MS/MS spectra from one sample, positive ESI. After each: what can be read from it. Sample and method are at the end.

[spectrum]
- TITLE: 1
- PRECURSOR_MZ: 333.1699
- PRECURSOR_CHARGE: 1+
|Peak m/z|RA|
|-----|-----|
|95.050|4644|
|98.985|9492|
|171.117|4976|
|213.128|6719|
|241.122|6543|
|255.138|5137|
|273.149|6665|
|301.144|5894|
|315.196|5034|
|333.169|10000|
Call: Composition C19H25O5+; not identified further. RT 9.3 min.
Annotated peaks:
  95.050: C6H7O+
  171.117: C13H15+
  213.128: C15H17O+
  241.122: C16H17O2+
  255.138: C17H19O2+
  273.149: C17H21O3+
  301.144: C18H21O4+
  333.169: precursor

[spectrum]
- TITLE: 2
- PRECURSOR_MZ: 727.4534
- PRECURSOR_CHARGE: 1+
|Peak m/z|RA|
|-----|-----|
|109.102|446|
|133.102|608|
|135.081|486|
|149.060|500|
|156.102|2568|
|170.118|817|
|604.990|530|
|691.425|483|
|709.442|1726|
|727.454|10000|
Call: Small ions: 170.118 C9H16NO2+, 135.081 C9H11O+, 133.102 C10H13+, 109.102 C8H13+. No confident formula. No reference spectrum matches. RT 9.1 min.

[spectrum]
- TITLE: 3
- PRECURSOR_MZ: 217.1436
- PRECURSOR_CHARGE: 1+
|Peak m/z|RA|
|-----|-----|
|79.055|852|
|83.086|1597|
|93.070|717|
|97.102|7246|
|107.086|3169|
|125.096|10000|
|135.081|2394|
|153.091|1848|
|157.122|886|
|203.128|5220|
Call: Likely Dimethyl azelate, COC(=O)CCCCCCCC(=O)OC (C11H20O4, [M+H]+). Likely class: Fatty Acyls. RT 9.2 min.
Candidates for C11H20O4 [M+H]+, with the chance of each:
  Dimethyl azelate, COC(=O)CCCCCCCC(=O)OC: 0.71
  10-Methoxy-10-oxodecanoic acid, COC(=O)CCCCCCCCC(=O)O: 0.04
  something else: 0.25
Annotated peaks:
  79.055: C6H7+
  83.086: C6H11+
  93.070: C7H9+
  97.102: C7H13+
  107.086: C8H11+
  125.096: C8H13O+
  135.081: C9H11O+
  153.091: C9H13O2+
  157.122: C9H17O2+ (piece *CCCCCCCC(=O)OC)
  203.128: C10H19O4+

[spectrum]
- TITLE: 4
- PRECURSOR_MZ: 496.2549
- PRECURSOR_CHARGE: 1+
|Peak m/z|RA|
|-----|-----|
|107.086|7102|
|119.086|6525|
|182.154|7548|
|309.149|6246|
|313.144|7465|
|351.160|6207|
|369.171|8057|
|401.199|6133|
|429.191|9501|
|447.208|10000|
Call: Best ion formula, uncertain: C25H38NO9+. RT 9.1 min.
Annotated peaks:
  107.086: C8H11+
  119.086: C9H11+
  182.154: C11H20NO+
  351.160: C22H23O4+
  369.171: C22H25O5+
  401.199: C23H29O6+

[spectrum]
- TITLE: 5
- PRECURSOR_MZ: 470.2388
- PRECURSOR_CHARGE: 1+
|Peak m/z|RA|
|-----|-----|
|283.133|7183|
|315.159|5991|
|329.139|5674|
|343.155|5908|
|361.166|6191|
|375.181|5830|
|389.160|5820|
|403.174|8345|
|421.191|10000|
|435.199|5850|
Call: C23H36NO9+; most likely C23H32O9 as [M+NH4]+. No structure assigned. RT 8.9 min.

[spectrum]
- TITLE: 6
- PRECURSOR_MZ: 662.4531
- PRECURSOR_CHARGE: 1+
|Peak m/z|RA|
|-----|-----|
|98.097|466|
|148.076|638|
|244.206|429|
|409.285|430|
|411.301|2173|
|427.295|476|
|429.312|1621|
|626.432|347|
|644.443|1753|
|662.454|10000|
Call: Best ion formula, uncertain: C40H60N3O5+. RT 8.9 min.
Annotated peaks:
  98.097: C6H12N+
  148.076: C9H10NO+
  244.206: C17H26N+
  409.285: C23H39NO5+•
  411.301: C26H39N2O2+
  429.312: C26H41N2O3+
  626.432: C40H56N3O3+
  644.443: C40H58N3O4+
  662.454: precursor

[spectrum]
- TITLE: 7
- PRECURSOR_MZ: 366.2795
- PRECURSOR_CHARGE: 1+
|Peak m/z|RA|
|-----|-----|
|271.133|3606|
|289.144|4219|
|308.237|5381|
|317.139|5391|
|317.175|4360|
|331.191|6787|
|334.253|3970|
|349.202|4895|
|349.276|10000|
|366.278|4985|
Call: Best ion formula, uncertain: C25H36NO+. This scan alone may not settle the call. Some main peaks are unassigned, so the spectrum may be mixed. RT 9.3 min.

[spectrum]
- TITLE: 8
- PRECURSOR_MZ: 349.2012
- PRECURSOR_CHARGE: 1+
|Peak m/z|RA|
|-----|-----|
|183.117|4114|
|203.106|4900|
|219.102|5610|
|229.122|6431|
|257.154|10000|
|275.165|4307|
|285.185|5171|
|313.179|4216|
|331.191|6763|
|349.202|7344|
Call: C20H29O5+; most likely C20H28O5 as [M+H]+. No structure assigned. RT 8.9 min.
Annotated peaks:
  183.117: C14H15+
  219.102: C13H15O3+
  229.122: C15H17O2+
  257.154: C17H21O2+
  275.165: C17H23O3+
  331.191: C20H27O4+
  349.202: precursor

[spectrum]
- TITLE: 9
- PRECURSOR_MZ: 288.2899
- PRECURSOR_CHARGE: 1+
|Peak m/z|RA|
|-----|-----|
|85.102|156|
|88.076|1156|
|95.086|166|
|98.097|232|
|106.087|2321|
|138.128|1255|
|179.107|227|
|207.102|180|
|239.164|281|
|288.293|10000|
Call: Tentative formulas, best first: C17H38NO2+ (score 0.74, explains 58%). Top candidate: [M+H]+ of C17H37NO2. Under C17H38NO2+: assigned ions: 138.128 C9H16N+, 106.087 C4H12NO2+, 98.097 C6H12N+, 95.086 C7H11+, 88.076 C4H10NO+, 85.102 C6H13+. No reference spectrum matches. RT 9.0 min.

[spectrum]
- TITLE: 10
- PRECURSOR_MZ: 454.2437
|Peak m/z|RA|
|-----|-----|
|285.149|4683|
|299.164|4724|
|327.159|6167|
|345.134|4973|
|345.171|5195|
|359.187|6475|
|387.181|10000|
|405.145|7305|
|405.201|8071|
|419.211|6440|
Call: C23H36NO8+; most likely C23H32O8 as [M+NH4]+. No structure assigned. RT 8.8 min.

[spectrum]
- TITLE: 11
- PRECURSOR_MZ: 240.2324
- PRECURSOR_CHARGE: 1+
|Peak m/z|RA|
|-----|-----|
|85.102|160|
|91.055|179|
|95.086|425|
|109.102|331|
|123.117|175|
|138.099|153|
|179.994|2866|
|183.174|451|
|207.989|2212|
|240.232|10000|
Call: Best ion formula, uncertain: C15H30NO+. This spectrum alone may not be enough to confirm it. RT 9.1 min.

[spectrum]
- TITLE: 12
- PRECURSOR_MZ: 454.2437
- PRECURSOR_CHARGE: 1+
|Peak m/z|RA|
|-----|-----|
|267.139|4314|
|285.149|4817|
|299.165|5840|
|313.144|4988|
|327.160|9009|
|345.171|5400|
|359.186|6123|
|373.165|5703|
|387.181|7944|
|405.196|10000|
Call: C23H36NO8+; most likely C23H32O8 as [M+NH4]+. No structure assigned. RT 9.3 min.
Annotated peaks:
  327.160: C20H23O4+
  345.171: C20H25O5+
  359.186: C21H27O5+
  373.165: C21H25O6+
  387.181: C22H27O6+

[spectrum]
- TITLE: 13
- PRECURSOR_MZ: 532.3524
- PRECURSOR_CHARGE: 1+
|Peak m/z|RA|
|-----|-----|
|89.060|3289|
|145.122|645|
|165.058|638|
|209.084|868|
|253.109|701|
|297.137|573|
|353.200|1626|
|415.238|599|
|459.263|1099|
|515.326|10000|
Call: Best ion formula, uncertain: C24H54NO9S+. RT 8.7 min.
Annotated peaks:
  89.060: C4H9O2+
  145.122: C8H17O2+
  165.058: C6H13O3S+
  415.238: C18H39O8S+
  459.263: C20H43O9S+
  515.326: C24H51O9S+

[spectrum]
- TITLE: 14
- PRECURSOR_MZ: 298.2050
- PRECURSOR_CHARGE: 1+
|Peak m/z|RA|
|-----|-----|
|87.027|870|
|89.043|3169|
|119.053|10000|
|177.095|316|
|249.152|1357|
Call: Best ion formula, uncertain: C13H32NO4S+. RT 8.7 min.
Annotated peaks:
  87.027: C4H7S+
  89.043: C4H9S+
  119.053: C5H11OS+
  249.152: C12H25O3S+

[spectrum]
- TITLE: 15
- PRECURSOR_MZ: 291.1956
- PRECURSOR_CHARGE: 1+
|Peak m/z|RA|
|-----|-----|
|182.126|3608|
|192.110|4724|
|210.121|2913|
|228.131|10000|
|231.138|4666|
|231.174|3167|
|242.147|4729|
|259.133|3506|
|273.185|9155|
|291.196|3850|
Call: C18H27O3+; most likely C18H26O3 as [M+H]+. No structure assigned. RT 9.1 min.

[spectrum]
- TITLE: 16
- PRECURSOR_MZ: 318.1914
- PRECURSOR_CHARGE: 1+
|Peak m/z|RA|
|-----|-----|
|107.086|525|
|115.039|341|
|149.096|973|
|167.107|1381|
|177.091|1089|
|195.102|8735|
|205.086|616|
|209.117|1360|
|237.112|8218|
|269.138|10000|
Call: C15H28NO6+; most likely C15H24O6 as [M+NH4]+. No structure assigned. RT 9.0 min.

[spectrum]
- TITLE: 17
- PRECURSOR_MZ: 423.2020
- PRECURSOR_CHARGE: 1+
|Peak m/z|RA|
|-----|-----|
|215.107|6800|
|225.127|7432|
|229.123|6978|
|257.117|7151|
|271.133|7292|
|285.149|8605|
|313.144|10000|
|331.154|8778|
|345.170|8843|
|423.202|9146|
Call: C22H31O8+; most likely C22H30O8 as [M+H]+. No structure assigned. RT 8.7 min.
Annotated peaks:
  215.107: C14H15O2+
  225.127: C16H17O+
  229.123: C15H17O2+
  257.117: C16H17O3+
  271.133: C17H19O3+
  285.149: C18H21O3+
  313.144: C19H21O4+
  331.154: C19H23O5+
  345.170: C20H25O5+
  423.202: precursor

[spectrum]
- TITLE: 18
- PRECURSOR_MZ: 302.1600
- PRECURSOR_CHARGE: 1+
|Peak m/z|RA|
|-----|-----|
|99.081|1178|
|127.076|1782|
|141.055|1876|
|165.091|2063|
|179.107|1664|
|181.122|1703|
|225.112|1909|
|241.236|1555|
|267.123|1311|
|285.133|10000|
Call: C14H24NO6+; most likely C14H20O6 as [M+NH4]+. No structure assigned. RT 8.9 min.
Annotated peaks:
  99.081: C6H11O+
  127.076: C7H11O2+
  141.055: C7H9O3+
  165.091: C10H13O2+
  179.107: C11H15O2+
  181.122: C11H17O2+
  225.112: C12H17O4+

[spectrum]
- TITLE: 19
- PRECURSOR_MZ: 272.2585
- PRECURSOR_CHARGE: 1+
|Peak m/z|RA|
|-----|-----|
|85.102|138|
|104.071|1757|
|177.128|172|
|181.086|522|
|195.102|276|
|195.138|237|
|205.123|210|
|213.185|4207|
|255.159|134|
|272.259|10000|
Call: Composition C16H34NO2+; not identified further. This scan alone may not settle the call. RT 9.1 min.
Annotated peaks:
  104.071: C4H10NO2+
  213.185: C13H25O2+
  272.259: precursor

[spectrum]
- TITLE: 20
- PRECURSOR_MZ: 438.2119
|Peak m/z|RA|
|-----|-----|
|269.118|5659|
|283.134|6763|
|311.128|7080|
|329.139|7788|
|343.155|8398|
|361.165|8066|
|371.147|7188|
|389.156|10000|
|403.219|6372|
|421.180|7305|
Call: C22H32NO8+; most likely C22H28O8 as [M+NH4]+. No structure assigned. RT 8.7 min.
Annotated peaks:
  311.128: C19H19O4+
  329.139: C19H21O5+
  343.155: C20H23O5+
  361.165: C20H25O6+

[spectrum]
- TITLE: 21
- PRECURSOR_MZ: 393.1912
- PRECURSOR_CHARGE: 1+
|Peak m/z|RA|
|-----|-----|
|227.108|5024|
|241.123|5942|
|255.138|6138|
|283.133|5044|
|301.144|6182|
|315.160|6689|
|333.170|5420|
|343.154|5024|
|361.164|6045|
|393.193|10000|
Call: C21H29O7+; most likely C21H28O7 as [M+H]+. No structure assigned. RT 9.0 min.
Annotated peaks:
  227.108: C15H15O2+
  241.123: C16H17O2+
  255.138: C17H19O2+
  283.133: C18H19O3+
  301.144: C18H21O4+
  315.160: C19H23O4+
  333.170: C19H25O5+
  393.193: precursor

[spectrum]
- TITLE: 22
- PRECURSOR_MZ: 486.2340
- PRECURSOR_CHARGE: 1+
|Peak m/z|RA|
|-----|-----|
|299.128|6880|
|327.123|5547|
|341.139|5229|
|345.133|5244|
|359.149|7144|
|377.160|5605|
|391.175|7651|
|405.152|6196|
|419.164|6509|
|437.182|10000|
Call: C23H36NO10+; most likely C23H32O10 as [M+NH4]+. No structure assigned. RT 8.6 min.

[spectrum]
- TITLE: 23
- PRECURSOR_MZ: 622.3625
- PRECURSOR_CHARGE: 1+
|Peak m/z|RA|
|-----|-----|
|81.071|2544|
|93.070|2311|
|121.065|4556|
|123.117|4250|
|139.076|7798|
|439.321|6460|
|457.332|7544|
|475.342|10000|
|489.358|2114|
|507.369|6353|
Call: Best ion formula, uncertain: C30H56NO10S+. RT 9.3 min.
Annotated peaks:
  81.071: C6H9+
  93.070: C7H9+
  121.065: C8H9O+
  123.117: C9H15+
  139.076: C8H11O2+
  439.321: C29H43O3+
  457.332: C29H45O4+
  475.342: C29H47O5+

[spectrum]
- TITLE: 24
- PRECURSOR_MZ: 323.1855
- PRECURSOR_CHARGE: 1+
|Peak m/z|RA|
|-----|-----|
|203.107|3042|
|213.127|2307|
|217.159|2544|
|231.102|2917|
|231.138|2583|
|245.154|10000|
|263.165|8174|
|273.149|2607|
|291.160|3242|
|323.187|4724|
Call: Best ion formula, uncertain: C18H27O5+. RT 9.2 min.
Annotated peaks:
  203.107: C13H15O2+
  213.127: C15H17O+
  217.159: C15H21O+
  231.138: C15H19O2+
  245.154: C16H21O2+
  263.165: C16H23O3+
  273.149: C17H21O3+
  291.160: C17H23O4+
  323.187: precursor

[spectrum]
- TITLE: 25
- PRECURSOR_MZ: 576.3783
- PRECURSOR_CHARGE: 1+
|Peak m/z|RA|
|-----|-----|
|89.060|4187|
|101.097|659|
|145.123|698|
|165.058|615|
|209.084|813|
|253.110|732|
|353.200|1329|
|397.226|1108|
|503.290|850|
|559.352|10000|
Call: C26H58NO10S+; most likely C26H54O10S as [M+NH4]+. No structure assigned. RT 8.7 min.
Annotated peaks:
  89.060: C4H9O2+
  101.097: C6H13O+
  145.123: C8H17O2+
  165.058: C6H13O3S+
  503.290: C22H47O10S+
  559.352: C26H55O10S+

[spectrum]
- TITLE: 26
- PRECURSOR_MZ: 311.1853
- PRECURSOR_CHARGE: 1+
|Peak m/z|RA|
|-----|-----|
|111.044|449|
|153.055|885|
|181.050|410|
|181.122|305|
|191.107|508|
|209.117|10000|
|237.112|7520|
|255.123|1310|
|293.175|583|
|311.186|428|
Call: C17H27O5+; most likely C17H26O5 as [M+H]+. No structure assigned. RT 9.2 min.
Annotated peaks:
  111.044: C6H7O2+
  153.055: C8H9O3+
  181.050: C9H9O4+
  191.107: C12H15O2+
  209.117: C12H17O3+
  237.112: C13H17O4+
  293.175: C17H25O4+
  311.186: precursor

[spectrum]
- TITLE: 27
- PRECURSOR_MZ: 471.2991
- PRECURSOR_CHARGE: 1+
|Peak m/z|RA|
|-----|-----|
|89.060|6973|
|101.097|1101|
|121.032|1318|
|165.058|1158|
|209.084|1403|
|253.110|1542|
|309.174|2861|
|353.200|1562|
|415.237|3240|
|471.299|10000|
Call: Small ions: 101.097 C6H13O+, 89.060 C4H9O2+. No confident formula. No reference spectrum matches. RT 8.6 min.

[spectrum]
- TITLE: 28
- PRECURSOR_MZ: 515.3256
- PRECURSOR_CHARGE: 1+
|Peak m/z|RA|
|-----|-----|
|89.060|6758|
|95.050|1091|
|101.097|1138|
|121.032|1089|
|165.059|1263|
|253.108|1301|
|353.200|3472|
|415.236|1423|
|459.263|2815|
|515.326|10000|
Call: Best ion formula, uncertain: C24H51O9S+. This ion alone may not settle the call. RT 8.7 min.
Annotated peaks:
  89.060: C4H9O2+
  95.050: C6H7O+
  101.097: C6H13O+
  121.032: C4H9O2S+
  165.059: C6H13O3S+
  253.108: C13H17O5+
  353.200: C16H33O6S+
  459.263: C20H43O9S+
  515.326: precursor

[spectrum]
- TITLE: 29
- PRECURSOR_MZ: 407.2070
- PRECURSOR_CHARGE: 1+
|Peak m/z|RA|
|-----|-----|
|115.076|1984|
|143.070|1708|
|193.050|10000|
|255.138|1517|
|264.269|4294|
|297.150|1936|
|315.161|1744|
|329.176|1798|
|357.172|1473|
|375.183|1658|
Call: C22H31O7+; most likely C22H30O7 as [M+H]+. No structure assigned. RT 9.0 min.
Annotated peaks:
  115.076: C6H11O2+
  143.070: C7H11O3+
  193.050: C10H9O4+
  255.138: C17H19O2+
  297.150: C19H21O3+
  315.161: C19H23O4+
  329.176: C20H25O4+
  357.172: C21H25O5+
  375.183: C21H27O6+

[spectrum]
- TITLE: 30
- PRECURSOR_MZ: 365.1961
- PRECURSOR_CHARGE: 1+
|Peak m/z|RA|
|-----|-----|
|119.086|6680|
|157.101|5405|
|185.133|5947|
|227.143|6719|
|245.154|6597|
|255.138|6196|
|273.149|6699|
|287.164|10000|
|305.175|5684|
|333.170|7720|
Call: C20H29O6+; most likely C20H28O6 as [M+H]+. No structure assigned. RT 9.3 min.
Annotated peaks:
  119.086: C9H11+
  157.101: C12H13+
  185.133: C14H17+
  227.143: C16H19O+
  245.154: C16H21O2+
  255.138: C17H19O2+
  273.149: C17H21O3+
  287.164: C18H23O3+
  305.175: C18H25O4+

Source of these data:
Source given for the study: environmental samples
MS platform: Q Exactive
Material: seawater dissolved organic matter
Extract: solid-phase extraction, PPL cartridge
Setting: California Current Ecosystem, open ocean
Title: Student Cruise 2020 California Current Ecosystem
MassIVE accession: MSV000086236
